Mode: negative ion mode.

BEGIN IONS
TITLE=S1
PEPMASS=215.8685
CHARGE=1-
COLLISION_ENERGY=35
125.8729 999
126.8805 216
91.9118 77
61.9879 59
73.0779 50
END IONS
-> Likely inorganic or metal-containing ion. Estimated probability 0.80. Elutes at 177 s.

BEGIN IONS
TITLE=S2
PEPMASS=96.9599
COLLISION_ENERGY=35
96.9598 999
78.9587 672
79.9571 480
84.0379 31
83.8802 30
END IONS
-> Likely inorganic or metal-containing ion. This scan alone may not settle the call. Estimated probability 0.78. Elutes at 177 s.

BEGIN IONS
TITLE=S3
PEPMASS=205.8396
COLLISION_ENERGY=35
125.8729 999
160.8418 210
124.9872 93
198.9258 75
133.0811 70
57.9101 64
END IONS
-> Likely inorganic or metal-containing ion. Estimated probability 0.65. Elutes at 177 s.

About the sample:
Sample origin: Vibrio cholerae
Mass spectrometer: Thermo Fusion Orbitrap
Study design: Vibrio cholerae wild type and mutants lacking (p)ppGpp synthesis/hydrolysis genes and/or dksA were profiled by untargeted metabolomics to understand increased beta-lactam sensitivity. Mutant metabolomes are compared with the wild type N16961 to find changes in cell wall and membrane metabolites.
Method: rp neg
Material: bacterial cells
Strain: N16961 background
Run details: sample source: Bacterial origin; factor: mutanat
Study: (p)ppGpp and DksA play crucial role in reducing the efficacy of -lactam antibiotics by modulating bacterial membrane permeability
